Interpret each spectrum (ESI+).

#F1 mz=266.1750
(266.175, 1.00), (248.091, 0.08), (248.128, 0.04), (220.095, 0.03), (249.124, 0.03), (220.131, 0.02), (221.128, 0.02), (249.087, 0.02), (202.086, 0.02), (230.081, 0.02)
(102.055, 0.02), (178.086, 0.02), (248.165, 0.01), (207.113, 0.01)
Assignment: Composition C15H24NO3+; not identified further. Retention 145 s.

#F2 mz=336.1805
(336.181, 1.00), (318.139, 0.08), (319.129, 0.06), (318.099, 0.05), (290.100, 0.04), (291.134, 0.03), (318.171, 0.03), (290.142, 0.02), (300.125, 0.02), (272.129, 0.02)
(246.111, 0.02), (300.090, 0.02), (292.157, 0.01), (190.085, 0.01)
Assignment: Best ion formula, uncertain: C18H26NO5+. This spectrum alone may not be enough to confirm it. Retention 146 s.

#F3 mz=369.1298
(351.117, 1.00) (C16H19N2O7+ (loss of H2O)), (369.129, 0.83) (precursor), (333.103, 0.54), (352.104, 0.51) (C16H18NO8+ (loss of NH3)), (351.156, 0.50), (305.106, 0.44), (323.122, 0.42), (287.093, 0.29), (352.144, 0.29), (259.094, 0.28) (C10H15N2O6+)
(201.091, 0.25) (C13H13O2+), (306.098, 0.24) (C15H16NO6+ (loss of CH5NO2)), (334.132, 0.23), (309.107, 0.22) (C14H17N2O6+ (loss of C2H4O2))
Assignment: Best ion formula, uncertain: C16H21N2O8+. This scan alone may not settle the call. Estimated probability 0.89. Retention 146 s.

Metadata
Source given for the study: environmental samples
Mass spectrometer: Q Exactive
Sample: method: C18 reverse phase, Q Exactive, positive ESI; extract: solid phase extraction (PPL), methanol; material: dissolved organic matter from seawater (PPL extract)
Data set: Lab ETNP 2017 and 2018
